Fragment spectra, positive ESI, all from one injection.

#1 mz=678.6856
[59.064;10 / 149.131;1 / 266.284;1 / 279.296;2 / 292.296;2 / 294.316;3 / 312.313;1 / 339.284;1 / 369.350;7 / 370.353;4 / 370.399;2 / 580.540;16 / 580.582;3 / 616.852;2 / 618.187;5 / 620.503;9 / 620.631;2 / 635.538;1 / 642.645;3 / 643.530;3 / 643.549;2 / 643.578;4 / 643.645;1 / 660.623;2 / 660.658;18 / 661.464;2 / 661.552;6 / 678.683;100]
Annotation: Likely inorganic or metal-containing ion. This scan alone may not settle the call. Confidence 0.76. Retention time: 8.9 min.

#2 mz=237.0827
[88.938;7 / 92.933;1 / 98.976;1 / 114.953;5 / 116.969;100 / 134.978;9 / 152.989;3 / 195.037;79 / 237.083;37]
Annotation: Probably not a sample metabolite as such: calcium adduct ion, CaC8H21O3S+. Confidence 0.93. Retention time: 9.1 min.

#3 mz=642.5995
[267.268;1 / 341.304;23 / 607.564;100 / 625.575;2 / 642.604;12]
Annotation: Ion formula probably C39H80NO5+. Retention time: 8.9 min.
Annotated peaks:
  m/z 341.304 C21H41O3+
  m/z 607.564 C39H75O4+ (loss of H2O + NH3)
  m/z 642.604 C39H80NO5+ precursor

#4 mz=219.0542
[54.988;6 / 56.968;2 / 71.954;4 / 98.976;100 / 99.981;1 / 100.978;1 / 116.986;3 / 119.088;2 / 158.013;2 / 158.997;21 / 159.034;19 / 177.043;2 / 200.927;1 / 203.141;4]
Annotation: Likely metal adduct ion. Confidence 0.60. Retention time: 9.1 min.

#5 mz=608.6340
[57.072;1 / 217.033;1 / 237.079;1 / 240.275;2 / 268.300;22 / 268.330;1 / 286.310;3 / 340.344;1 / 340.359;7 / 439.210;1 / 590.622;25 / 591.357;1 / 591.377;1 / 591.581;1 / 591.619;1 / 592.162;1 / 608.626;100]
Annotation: Candidate ion formulas, none certain: C40H82NO2+ (58% of fragment height). The first would be C40H81NO2 as [M+H]+. If C40H82NO2+: fragment formulas: 590.622 C40H80NO+, 340.359 C22H46NO+, 286.310 C18H40NO+, 268.300 C18H38N+. Retention time: 9.0 min.

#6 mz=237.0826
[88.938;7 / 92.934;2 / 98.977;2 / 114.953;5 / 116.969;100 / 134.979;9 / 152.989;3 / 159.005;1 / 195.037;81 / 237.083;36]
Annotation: Probably not a sample metabolite as such: calcium adduct ion, CaC8H21O3S+. Confidence 0.93. Retention time: 8.7 min.

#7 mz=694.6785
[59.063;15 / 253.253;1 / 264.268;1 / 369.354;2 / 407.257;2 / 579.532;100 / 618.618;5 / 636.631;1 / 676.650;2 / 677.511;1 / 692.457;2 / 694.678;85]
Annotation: Likely inorganic or metal-containing ion. Confidence 0.80. Retention time: 8.7 min.

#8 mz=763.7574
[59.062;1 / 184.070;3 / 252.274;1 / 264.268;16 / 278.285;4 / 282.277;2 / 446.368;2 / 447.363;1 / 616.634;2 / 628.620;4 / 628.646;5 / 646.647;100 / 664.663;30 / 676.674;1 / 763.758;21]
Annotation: C49H99N2O3+; most likely C49H95NO3 as [M+NH4]+. No structure assigned. Confidence 0.75. Retention time: 9.2 min.
Annotated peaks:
  m/z 264.268 C18H34N+
  m/z 278.285 C19H36N+
  m/z 646.647 C43H84NO2+ (loss of C6H15NO)
  m/z 664.663 C43H86NO3+ (loss of C6H13N)
  m/z 763.758 C49H99N2O3+ precursor

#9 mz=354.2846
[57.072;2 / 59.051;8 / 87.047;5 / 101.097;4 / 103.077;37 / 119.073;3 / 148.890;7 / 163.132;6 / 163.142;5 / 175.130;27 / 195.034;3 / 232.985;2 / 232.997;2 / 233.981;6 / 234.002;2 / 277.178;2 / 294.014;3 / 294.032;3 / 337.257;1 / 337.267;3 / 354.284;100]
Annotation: Low-mass fragments fit 163.132 C8H19O3+, 101.097 C6H13O+. Retention time: 8.7 min.

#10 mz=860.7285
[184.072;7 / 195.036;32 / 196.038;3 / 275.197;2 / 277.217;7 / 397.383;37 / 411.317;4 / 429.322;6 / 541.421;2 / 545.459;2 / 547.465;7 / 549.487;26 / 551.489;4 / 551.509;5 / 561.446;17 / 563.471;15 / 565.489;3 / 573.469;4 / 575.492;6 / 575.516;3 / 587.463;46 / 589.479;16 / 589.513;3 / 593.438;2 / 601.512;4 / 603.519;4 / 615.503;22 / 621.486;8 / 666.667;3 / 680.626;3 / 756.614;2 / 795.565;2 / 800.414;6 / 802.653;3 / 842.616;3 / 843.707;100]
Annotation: Ion formula probably C53H98NO7+. Retention time: 9.2 min.
Annotated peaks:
  m/z 277.217 C18H29O2+
  m/z 397.383 C29H49+
  m/z 429.322 C24H45O6+
  m/z 549.487 C35H65O4+
  m/z 563.471 C35H63O5+
  m/z 603.519 C35H71O7+
  m/z 615.503 C39H67O5+
  m/z 843.707 C53H95O7+ (loss of NH3)

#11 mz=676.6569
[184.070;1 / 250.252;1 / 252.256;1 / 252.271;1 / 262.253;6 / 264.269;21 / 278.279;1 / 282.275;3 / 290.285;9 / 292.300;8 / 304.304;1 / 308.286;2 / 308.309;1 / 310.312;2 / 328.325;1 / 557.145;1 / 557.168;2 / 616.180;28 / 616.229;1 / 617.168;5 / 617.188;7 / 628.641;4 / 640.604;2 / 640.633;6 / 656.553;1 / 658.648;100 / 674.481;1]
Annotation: A weak lead: Cer 44:2;O2, C44H85NO3, [M+H]+. Confidence 0.55. Retention time: 9.0 min.
Annotated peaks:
  m/z 262.253 C18H32N+
  m/z 264.269 C18H34N+
  m/z 290.285 C20H36N+
  m/z 292.300 C20H38N+
  m/z 658.648 C44H84NO2+ (loss of H2O)

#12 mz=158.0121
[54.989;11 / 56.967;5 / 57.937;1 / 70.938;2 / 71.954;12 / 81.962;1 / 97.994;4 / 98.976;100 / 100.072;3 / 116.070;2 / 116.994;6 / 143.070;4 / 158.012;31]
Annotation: Likely inorganic or metal-containing ion. Confidence 0.80. Retention time: 8.7 min.

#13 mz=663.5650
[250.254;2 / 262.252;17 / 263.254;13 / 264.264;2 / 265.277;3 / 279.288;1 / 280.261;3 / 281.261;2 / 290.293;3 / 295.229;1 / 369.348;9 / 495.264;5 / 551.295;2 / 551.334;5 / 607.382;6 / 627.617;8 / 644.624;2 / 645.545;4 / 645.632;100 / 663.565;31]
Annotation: Ion formula probably C45H75O3+. This spectrum alone may not be enough to confirm it. Much of the strong signal is not assigned to this ion. Retention time: 8.8 min.

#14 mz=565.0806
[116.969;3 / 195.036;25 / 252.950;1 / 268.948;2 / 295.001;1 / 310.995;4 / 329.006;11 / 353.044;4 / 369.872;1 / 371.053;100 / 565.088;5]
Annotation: Candidate ion formulas, none certain: C16H27N2O16P2+ (94% of fragment height). Retention time: 9.0 min.

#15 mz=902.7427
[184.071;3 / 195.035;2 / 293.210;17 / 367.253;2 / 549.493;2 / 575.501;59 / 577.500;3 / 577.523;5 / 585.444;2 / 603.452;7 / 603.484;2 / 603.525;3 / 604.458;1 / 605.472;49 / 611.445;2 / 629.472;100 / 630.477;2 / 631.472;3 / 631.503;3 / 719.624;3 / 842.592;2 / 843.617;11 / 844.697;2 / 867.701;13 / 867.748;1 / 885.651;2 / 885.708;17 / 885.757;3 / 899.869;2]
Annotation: Ion formula C55H100NO8+; adduct and structure open. Retention time: 8.8 min.

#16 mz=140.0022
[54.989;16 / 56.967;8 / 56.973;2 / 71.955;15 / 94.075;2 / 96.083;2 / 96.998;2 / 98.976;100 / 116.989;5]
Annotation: Likely inorganic or metal-containing ion. Confidence 0.80. Retention time: 8.8 min.

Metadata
Organism or sample type: Homo sapiens
Material: blood plasma
Method: QTOF positive mode
Treatment: electroconvulsive therapy
Clinical group: treatment-resistant depression
Time: baseline before first ECT
Study: Metabolomics Workbench ST000775 - GNPS - Michigan Biomarkers for Refractory Depression (Bluebird) metabolomics pilot study
MassIVE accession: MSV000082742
